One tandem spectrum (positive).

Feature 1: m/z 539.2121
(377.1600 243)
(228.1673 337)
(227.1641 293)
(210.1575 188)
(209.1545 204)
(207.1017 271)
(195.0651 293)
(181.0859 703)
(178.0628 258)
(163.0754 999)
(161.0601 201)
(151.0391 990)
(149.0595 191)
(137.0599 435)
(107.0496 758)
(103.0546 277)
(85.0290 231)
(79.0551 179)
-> C26H35O12+; most likely C26H34O12 as [M+H]+. No structure assigned. Confidence 0.84. CE 27.5.
Ranked candidates for C26H34O12 [M+H]+: 12% COc1cc(CCCO)ccc1OC(CO)C(=O)c1ccc(OC2OC(CO)C(O)C(O)C2O)c(OC)c1 (in silico) | 4% COc1cc(C(O)C(CO)Oc2c(OC)cc(CCCO)cc2OC)ccc1OC1OC2OC2C(O)C1O | 84% not listed
Annotated peaks: m/z 79.0551 C6H7+ | m/z 85.0290 C4H5O2+ | m/z 103.0546 C8H7+ | m/z 107.0496 C7H7O+ | m/z 137.0599 C8H9O2+ | m/z 149.0595 C9H9O2+ | m/z 151.0391 C8H7O3+ | m/z 161.0601 C10H9O2+ | m/z 163.0754 C10H11O2+ | m/z 178.0628 C10H10O3+• | m/z 181.0859 C10H13O3+ | m/z 195.0651 C10H11O4+ | m/z 207.1017 C12H15O3+ | m/z 209.1545 C13H21O2+ | m/z 227.1641 C13H23O3+ | m/z 377.1600 C20H25O7+

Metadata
Study organism: Schisandra chinensis
Instrument: Q Exactive
Data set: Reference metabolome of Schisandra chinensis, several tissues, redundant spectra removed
